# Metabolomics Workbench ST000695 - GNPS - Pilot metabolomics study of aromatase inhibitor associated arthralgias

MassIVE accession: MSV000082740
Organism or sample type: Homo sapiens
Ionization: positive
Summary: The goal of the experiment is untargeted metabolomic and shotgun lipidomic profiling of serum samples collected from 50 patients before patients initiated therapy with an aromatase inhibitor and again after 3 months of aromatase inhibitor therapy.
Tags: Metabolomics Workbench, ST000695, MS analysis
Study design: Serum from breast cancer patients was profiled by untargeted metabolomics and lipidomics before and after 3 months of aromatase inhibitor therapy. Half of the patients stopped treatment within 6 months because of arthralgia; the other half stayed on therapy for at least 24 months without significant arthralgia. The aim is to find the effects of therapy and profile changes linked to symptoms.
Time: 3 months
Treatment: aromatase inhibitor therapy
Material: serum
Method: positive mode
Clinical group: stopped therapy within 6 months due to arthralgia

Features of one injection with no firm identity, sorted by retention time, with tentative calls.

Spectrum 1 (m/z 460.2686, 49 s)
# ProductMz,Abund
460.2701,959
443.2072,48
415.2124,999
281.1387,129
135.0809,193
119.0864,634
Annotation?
Tentative composition C26H38NO6+. (p = 0.59).
Peak assignments: 460.2701: precursor | 415.2124: C24H31O6+ (C2H7N lost) | 281.1387: C15H21O5+ | 135.0809: C9H11O+ | 119.0864: C9H11+

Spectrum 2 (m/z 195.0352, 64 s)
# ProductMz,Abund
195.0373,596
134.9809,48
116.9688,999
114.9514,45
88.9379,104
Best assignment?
Likely inorganic or metal-containing ion. (p = 0.80)

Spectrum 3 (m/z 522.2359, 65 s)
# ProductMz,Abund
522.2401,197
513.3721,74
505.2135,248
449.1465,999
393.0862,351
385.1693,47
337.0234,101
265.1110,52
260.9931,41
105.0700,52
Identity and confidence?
Neutral losses: NH3 to 505.2135. By mass alone: 105.0700 C8H9+. Formula: undetermined. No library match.

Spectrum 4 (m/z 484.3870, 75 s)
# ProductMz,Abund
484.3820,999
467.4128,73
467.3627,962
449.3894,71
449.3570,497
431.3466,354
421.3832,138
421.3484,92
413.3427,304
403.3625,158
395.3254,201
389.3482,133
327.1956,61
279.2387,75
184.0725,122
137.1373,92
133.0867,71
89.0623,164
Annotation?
Neutral losses: NH3 to 467.3627. By mass alone: 133.0867 C6H13O3+. Formula: undetermined. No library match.

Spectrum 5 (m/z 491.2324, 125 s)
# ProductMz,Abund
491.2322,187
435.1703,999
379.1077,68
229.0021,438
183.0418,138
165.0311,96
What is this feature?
Tentative composition C23H41O7P2+. Likely class: Benzene and substituted derivatives. (p = 0.59).
Peak assignments: 491.2322: precursor | 435.1703: C19H33O7P2+ (C4H8 lost) | 379.1077: C15H25O7P2+ | 229.0021: C5H11O6P2+ | 165.0311: C5H10O4P+

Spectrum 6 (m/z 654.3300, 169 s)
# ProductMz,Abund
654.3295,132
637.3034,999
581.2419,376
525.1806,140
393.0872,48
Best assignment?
[M+NH4]+ of C33H50O8P2; best candidate, uncertain: CC(C)(C)c1ccc(OP2(=O)OCC3(CO2)COP(=O)(Oc2ccc(C(C)(C)C)cc2C(C)(C)C)OC3)c(C(C)(C)C)c1. (p = 0.63).
Peak assignments: 654.3295: precursor | 637.3034: C33H51O8P2+ (NH3 lost) | 581.2419: C29H43O8P2+ (C4H11N lost) | 525.1806: C25H35O8P2+ | 393.0872: C15H23O8P2+
Structure candidates for C33H50O8P2 [M+NH4]+, most likely first: 0.63 CC(C)(C)c1ccc(OP2(=O)OCC3(CO2)COP(=O)(Oc2ccc(C(C)(C)C)cc2C(C)(C)C)OC3)c(C(C)(C)C)c1 | 0.37 something else

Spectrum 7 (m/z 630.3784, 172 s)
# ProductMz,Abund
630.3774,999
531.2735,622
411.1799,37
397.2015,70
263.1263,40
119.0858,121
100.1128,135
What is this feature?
By mass alone: 119.0858 C9H11+, 100.1128 C6H14N+. Formula: undetermined. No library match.

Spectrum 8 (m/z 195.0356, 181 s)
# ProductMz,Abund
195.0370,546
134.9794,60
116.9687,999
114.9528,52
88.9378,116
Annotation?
Likely inorganic or metal-containing ion. (p = 0.80)

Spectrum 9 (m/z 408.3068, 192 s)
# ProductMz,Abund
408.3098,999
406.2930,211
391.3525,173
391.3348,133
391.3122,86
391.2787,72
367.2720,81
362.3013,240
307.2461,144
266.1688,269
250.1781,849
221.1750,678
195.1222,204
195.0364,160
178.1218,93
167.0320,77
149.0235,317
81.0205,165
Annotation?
Tentative composition C24H42NO4+. A better scan would help confirm this.

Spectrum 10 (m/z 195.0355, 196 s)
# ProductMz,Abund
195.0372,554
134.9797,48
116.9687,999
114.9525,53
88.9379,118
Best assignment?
Likely inorganic or metal-containing ion. (p = 0.80)

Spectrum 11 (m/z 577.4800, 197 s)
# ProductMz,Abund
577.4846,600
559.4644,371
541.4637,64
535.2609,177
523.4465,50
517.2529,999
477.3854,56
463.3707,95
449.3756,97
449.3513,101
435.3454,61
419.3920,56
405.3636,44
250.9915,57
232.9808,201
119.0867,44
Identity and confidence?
Tentative composition C36H65O5+. A better scan would help confirm this. Some main peaks are unassigned, so the spectrum may be mixed.

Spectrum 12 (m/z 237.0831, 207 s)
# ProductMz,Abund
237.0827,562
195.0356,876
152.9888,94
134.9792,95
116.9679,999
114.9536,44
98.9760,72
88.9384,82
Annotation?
Probably not a sample metabolite as such: calcium adduct ion, CaC8H21O3S+. (p = 0.93)

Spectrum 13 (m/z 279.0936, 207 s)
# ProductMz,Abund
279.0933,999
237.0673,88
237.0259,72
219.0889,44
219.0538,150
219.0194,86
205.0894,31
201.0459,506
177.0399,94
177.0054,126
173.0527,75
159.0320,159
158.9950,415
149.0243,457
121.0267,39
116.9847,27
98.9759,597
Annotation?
Composition C18H16OP+; not identified further. Some main peaks are unassigned, so the spectrum may be mixed.

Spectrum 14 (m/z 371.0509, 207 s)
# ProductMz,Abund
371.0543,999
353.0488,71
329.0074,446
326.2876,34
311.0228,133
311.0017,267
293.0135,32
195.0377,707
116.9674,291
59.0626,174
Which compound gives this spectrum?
Likely metal adduct ion. A better scan would help confirm this. (p = 0.74)

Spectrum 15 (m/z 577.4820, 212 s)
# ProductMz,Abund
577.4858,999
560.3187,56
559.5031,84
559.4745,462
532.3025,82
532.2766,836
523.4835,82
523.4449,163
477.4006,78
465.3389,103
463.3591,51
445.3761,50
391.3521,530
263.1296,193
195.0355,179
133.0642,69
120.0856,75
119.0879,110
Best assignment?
Tentative composition C36H65O5+. A better scan would help confirm this.

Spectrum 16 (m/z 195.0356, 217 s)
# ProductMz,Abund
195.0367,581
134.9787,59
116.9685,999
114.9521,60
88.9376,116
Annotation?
Likely inorganic or metal-containing ion. (p = 0.80)

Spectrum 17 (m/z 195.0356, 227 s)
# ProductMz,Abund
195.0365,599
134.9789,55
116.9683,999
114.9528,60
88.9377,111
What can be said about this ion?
Likely inorganic or metal-containing ion. (p = 0.80)

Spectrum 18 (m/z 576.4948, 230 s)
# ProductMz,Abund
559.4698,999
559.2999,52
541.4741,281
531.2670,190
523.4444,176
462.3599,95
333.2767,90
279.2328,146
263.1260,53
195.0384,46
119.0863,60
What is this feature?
Likely formula C36H62O4 ([M+NH4]+, ion C36H66NO4+). A better scan would help confirm this. (p = 0.92).
Peak assignments: 559.4698: C36H63O4+ (NH3 lost) | 462.3599: C28H48NO4+ | 279.2328: C18H31O2+ | 119.0863: C9H11+

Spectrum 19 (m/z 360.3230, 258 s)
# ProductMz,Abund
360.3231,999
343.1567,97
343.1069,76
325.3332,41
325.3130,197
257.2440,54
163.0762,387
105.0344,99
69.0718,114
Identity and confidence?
Composition C22H43NNaO+; not identified further. Another ion of the same compound would help confirm this.

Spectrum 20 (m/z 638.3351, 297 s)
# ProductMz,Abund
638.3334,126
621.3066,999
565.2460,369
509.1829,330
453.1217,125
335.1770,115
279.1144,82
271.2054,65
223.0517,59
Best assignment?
Tentative composition C33H54NO7P2+.

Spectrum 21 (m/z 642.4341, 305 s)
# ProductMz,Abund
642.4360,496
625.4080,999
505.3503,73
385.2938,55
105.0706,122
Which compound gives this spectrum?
Tentative composition C38H60NO7+. (p = 0.51).
Peak assignments: 642.4360: precursor | 625.4080: C38H57O7+ (NH3 lost) | 505.3503: C30H49O6+ | 385.2938: C22H41O5+ | 105.0706: C8H9+
Structure candidates for C38H56O7 [M+NH4]+, most likely first: 0.10 CCCCCCCCCCCCCCCC(=O)OCC(O)C1OC(c2ccc(C)cc2)OC2COC(c3ccc(C)cc3)OC21 (in silico) | 0.90 something else

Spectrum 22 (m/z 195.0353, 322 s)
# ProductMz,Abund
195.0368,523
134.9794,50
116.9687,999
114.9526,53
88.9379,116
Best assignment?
Likely inorganic or metal-containing ion. (p = 0.80)

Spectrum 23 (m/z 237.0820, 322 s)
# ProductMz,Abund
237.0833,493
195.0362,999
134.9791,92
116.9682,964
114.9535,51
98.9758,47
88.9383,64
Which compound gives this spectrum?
Probably not a sample metabolite as such: calcium adduct ion, CaC8H21O3S+. (p = 0.93)

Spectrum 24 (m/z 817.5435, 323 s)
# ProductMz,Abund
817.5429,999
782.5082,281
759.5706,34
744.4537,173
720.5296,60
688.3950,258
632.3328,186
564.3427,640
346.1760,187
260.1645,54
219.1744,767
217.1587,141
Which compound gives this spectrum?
Likely formula C48H69N3O7 ([M+NH4]+, ion C48H73N4O7+). Likely class: Benzene and substituted derivatives. (p = 0.74).
Peak assignments: 817.5429: precursor | 782.5082: C48H68N3O6+ (H2O + NH3 lost) | 720.5296: C44H70N3O5+ (C4H3NO2 lost) | 688.3950: C40H54N3O7+ | 632.3328: C36H46N3O7+ | 564.3427: C33H46N3O5+ | 346.1760: C18H24N3O4+ | 260.1645: C16H22NO2+ | 219.1744: C15H23O+ | 217.1587: C15H21O+
Structure candidates for C48H69N3O7 [M+NH4]+, most likely first: 0.12 CC(C)(C)c1cc(Cn2c(=O)n(Cc3cc(C(C)(C)C)c(O)c(C(C)(C)C)c3)c(=O)n(C(O)c3cc(C(C)(C)C)c(O)c(C(C)(C)C)c3)c2=O)cc(C(C)(C)C)c1O (in silico) | 0.04 CC(C)(C)c1cc(Cn2c(=O)n(Cc3cc(C(C)(C)C)c(O)c(C(C)(C)C)c3)c(=O)n(Cc3cc(C(C)(C)C)c(O)c(C(C)(C)CO)c3)c2=O)cc(C(C)(C)C)c1O (in silico) | 0.84 something else

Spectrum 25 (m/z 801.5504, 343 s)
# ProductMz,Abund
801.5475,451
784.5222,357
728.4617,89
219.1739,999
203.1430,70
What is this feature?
[M+NH4]+ of C48H69N3O6; best candidate, uncertain: Irganox 3114, CC(C)(C)c1cc(Cn2c(=O)n(Cc3cc(C(C)(C)C)c(O)c(C(C)(C)C)c3)c(=O)n(Cc3cc(C(C)(C)C)c(O)c(C(C)(C)C)c3)c2=O)cc(C(C)(C)C)c1O. Likely class: Benzene and substituted derivatives. (p = 0.66).
Peak assignments: 801.5475: precursor | 728.4617: C44H62N3O6+ (C4H11N lost) | 219.1739: C15H23O+ | 203.1430: C14H19O+
Structure candidates for C48H69N3O6 [M+NH4]+, most likely first: 0.66 Irganox 3114, CC(C)(C)c1cc(Cn2c(=O)n(Cc3cc(C(C)(C)C)c(O)c(C(C)(C)C)c3)c(=O)n(Cc3cc(C(C)(C)C)c(O)c(C(C)(C)C)c3)c2=O)cc(C(C)(C)C)c1O | 0.34 something else
